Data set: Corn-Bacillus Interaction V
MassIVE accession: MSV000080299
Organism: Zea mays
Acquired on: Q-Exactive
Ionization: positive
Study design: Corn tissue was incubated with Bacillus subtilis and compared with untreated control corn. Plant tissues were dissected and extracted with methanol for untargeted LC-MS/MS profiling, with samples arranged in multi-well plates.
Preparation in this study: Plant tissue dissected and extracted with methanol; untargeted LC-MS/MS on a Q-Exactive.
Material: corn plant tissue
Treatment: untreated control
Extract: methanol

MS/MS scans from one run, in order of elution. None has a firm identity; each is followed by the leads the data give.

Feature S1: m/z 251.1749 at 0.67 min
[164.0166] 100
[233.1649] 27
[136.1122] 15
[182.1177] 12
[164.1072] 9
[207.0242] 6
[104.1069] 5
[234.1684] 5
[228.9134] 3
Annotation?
Ion formula probably C14H23N2O2+. Much of the strong signal is not assigned to this ion.

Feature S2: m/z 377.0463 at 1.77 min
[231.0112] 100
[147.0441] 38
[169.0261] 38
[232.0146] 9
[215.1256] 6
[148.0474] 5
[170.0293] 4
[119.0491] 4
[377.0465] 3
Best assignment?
[M+Na]+ of C15H14O10; best candidate, uncertain: O=C(O)CC(O)(C(=O)O)C(OC(=O)C=Cc1ccc(O)cc1)C(=O)O. Estimated probability 0.61.
Candidates for C15H14O10 [M+Na]+, with the chance of each: O=C(O)CC(O)(C(=O)O)C(OC(=O)C=Cc1ccc(O)cc1)C(=O)O: 0.61; not listed: 0.39
Peaks: m/z 377.0465 precursor; m/z 231.0112 C6H8NaO8+; m/z 169.0261 C9H6NaO2+; m/z 147.0441 C9H7O2+

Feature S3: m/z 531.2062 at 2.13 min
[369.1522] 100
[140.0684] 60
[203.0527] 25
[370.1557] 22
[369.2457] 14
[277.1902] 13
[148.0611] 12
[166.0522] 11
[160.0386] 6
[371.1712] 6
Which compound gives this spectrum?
C22H36NaO13+; most likely C22H36O13 as [M+Na]+. No structure assigned.

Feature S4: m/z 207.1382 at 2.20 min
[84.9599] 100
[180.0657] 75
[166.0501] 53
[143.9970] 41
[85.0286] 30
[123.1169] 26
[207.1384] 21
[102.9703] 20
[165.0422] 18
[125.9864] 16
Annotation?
Ion formula probably C13H19O2+. Much of the strong signal is not assigned to this ion.

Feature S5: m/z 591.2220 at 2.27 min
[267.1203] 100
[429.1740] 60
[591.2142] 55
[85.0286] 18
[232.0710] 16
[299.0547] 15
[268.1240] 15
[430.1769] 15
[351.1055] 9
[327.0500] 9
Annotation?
Fragments with one fitting formula: 85.0286 C4H5O2+. Candidate ion formulas, none certain: C31H36NaO10+ (score 0.11, explains 97%). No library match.

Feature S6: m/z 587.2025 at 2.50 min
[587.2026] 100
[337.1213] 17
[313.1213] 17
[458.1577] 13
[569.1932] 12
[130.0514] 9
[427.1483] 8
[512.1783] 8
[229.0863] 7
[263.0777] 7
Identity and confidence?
C24H35N4O11S+; most likely C24H34N4O11S as [M+H]+. No structure assigned. Estimated probability 0.75.
Candidates for C24H34N4O11S [M+H]+, with the chance of each: CC(=O)NC(CCC(=O)NC(CSC1CC(=O)N(CC2CCC(C(=O)O)CC2)C1=O)C(=O)NCC(=O)O)C(=O)O (in silico): 0.11; not listed: 0.89
Peaks: m/z 587.2026 precursor; m/z 569.1932 C24H33N4O10S+ loss of H2O; m/z 512.1783 C18H32N4O11S+•

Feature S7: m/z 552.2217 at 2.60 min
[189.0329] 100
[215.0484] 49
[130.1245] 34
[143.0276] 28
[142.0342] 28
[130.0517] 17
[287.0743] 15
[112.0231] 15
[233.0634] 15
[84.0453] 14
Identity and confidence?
Ion formula probably C22H38N3O11S+. Estimated probability 0.56.
Peaks: m/z 287.0743 C16H15O3S+; m/z 233.0634 C13H13O2S+; m/z 143.0276 C5H7N2OS+; m/z 142.0342 C2H8NO6+; m/z 130.0517 C8H6N2+•; m/z 112.0231 CH6NO5+; m/z 84.0453 C4H6NO+

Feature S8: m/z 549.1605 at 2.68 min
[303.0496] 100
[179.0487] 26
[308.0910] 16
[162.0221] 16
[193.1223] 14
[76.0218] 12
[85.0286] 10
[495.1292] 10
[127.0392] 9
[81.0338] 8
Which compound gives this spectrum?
C26H29O13+; most likely C26H28O13 as [M+H]+. No structure assigned. Likely class: Flavonoids. This scan alone may not settle the call. Estimated probability 0.93.
Peaks: m/z 495.1292 C26H23O10+ loss of 3 H2O; m/z 303.0496 C15H11O7+; m/z 193.1223 C12H17O2+; m/z 179.0487 C13H7O+; m/z 127.0392 C6H7O3+; m/z 85.0286 C4H5O2+; m/z 81.0338 C5H5O+

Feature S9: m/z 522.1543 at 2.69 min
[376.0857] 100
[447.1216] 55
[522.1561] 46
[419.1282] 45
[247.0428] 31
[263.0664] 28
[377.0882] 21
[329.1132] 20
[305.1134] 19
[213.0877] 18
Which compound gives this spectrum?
Mass differences fit C2H5NO2 to 447.1216. Candidate ion formulas, none certain: C23H28N3O9S+ (score 0.12, explains 100%). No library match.

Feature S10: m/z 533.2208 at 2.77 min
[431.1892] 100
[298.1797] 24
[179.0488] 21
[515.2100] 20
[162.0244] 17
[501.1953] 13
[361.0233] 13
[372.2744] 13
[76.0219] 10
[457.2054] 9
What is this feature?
C22H38NaO13+; most likely C22H38O13 as [M+Na]+. No structure assigned. This scan alone may not settle the call. Estimated probability 0.84.
Peaks: m/z 515.2100 C22H36NaO12+ loss of H2O; m/z 501.1953 C21H34NaO12+ loss of CH4O; m/z 179.0488 C13H7O+

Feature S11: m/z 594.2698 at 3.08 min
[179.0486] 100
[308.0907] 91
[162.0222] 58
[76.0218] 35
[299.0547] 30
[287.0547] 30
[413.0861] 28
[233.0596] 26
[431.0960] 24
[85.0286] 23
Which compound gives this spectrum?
C25H44N3O11S+; most likely C25H43N3O11S as [M+H]+. No structure assigned. Likely class: Carboxylic acids and derivatives. Estimated probability 0.88.
Peaks: m/z 413.0861 C13H21N2O11S+; m/z 162.0222 C5H8NO3S+; m/z 85.0286 C4H5O2+; m/z 76.0218 C2H6NS+

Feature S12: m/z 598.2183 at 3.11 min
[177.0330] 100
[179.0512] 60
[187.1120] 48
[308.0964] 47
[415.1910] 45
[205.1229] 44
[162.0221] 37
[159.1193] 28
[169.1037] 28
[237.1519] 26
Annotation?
No confident formula. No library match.

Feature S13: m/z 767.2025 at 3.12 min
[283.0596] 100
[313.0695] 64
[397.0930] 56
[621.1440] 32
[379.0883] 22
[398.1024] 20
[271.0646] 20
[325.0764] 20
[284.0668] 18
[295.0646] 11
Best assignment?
Mass differences fit C6H10O4 to 621.1440. No confident formula. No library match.

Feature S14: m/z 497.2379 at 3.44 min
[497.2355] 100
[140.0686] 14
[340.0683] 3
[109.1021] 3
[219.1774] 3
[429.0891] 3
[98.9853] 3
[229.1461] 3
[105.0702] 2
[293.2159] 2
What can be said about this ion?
Fragments with one fitting formula: 109.1021 C8H13+, 105.0702 C8H9+. No confident formula. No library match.

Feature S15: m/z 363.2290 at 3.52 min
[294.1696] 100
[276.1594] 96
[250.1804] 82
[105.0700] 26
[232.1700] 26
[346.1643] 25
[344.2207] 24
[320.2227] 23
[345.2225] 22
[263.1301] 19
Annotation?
Mass differences fit HNCO to 320.2227. Fragments with one fitting formula: 105.0700 C8H9+. Candidate ion formulas, none certain: C20H31N2O4+ (score 0.12, explains 71%). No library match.

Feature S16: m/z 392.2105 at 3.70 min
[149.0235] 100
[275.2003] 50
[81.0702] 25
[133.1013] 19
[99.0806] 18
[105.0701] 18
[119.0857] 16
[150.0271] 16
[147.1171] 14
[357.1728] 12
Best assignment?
Mass differences fit H2O + NH3 to 357.1728. Fragments with one fitting formula: 147.1171 C11H15+, 133.1013 C10H13+, 119.0857 C9H11+, 105.0701 C8H9+, 99.0806 C6H11O+, 81.0702 C6H9+. Candidate ion formulas, none certain: C20H31N3O3P+ (score 0.13, explains 84%). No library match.

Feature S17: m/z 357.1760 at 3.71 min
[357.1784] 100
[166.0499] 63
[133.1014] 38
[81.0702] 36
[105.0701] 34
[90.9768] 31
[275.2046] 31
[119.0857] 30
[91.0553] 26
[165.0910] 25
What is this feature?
Fragments with one fitting formula: 133.1014 C10H13+, 119.0857 C9H11+, 105.0701 C8H9+, 81.0702 C6H9+. No confident formula. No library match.

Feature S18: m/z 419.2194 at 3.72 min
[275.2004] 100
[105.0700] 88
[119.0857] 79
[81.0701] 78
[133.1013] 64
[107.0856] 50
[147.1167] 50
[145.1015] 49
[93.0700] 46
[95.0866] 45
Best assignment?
Fragments with one fitting formula: 147.1167 C11H15+, 145.1015 C11H13+, 133.1013 C10H13+, 119.0857 C9H11+, 107.0856 C8H11+, 105.0700 C8H9+, 93.0700 C7H9+, 81.0701 C6H9+. No confident formula. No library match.

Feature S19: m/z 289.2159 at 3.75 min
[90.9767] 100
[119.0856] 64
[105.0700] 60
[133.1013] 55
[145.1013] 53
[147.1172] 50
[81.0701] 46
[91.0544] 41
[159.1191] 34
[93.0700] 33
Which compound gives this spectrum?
Fragments with one fitting formula: 147.1172 C11H15+, 145.1013 C11H13+, 133.1013 C10H13+, 119.0856 C9H11+, 105.0700 C8H9+, 93.0700 C7H9+, 91.0544 C7H7+, 81.0701 C6H9+. Possible markers: 91.0544 (benzyl or tropylium). No confident formula. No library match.

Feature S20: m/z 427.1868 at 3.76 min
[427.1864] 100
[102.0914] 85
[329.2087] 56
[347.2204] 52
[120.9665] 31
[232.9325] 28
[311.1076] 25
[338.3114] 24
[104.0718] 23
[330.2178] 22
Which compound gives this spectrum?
Mass differences fit HPO3 to 347.2204, H3PO4 to 329.2087. Fragments with one fitting formula: 102.0914 C5H12NO+. No confident formula. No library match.

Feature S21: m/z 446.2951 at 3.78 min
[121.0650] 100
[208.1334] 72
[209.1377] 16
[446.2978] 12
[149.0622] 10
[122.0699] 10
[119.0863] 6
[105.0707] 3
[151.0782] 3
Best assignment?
Fragments with one fitting formula: 121.0650 C8H9O+, 119.0863 C9H11+. Candidate ion formulas, none certain: C23H44NO5S+ (score 0.08, explains 75%). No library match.

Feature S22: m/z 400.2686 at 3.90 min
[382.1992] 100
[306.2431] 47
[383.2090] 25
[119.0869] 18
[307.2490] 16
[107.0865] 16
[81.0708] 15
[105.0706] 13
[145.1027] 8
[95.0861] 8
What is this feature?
Ion formula probably C21H38NO6+.

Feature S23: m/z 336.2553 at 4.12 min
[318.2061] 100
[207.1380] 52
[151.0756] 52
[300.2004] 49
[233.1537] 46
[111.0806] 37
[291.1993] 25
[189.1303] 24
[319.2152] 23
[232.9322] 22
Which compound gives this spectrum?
C20H34NO3+; most likely C20H30O3 as [M+NH4]+. No structure assigned.

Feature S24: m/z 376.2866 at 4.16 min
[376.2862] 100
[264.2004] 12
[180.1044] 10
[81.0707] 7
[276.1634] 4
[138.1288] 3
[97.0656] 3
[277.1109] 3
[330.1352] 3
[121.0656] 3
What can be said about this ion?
Ion formula probably C23H38NO3+. This scan alone may not settle the call.

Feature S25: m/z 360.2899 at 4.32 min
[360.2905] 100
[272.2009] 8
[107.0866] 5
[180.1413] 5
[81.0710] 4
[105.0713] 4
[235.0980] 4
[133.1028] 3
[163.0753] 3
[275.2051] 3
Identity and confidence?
Ion formula probably C23H38NO2+.

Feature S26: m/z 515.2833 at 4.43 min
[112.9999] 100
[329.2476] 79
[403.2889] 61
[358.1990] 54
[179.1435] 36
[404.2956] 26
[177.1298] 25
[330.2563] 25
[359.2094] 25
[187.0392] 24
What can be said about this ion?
No confident formula. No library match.

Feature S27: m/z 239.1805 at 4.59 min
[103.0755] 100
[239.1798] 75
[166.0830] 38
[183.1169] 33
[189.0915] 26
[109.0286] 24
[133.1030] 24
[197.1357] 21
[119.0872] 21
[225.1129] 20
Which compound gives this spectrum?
Mass differences fit C4H8 to 183.1169. No confident formula. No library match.

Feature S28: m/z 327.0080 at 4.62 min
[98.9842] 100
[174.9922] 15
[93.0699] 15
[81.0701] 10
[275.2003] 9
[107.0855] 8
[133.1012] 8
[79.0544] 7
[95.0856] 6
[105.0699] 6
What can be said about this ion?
Ion formula probably C9H19Cl3O4P+. Likely class: Organic phosphoric acids and derivatives. Estimated probability 0.82.
Peaks: m/z 107.0855 C8H11+; m/z 105.0699 C8H9+; m/z 95.0856 C7H11+; m/z 93.0699 C7H9+; m/z 81.0701 C6H9+; m/z 79.0544 C6H7+

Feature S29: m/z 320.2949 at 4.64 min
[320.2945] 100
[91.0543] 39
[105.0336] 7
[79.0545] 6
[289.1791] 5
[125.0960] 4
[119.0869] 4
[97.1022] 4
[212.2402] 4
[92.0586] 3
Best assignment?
Candidate ion formulas, none certain: C21H38NO+ (score 0.80, explains 48%). The first would be C21H37NO as [M+H]+. Assuming C21H38NO+: assigned ions: 125.0960 C8H13O+, 105.0336 C7H5O+, 97.1022 C7H13+, 91.0543 C7H7+, 79.0545 C6H7+. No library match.

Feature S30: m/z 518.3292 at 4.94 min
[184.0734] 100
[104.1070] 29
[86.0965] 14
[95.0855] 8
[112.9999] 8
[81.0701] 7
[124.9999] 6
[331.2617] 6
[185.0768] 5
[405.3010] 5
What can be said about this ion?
Fragments with one fitting formula: 104.1070 C5H14NO+, 95.0855 C7H11+, 86.0965 C5H12N+, 81.0701 C6H9+. Possible markers: 104.1070 (choline). No confident formula. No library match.
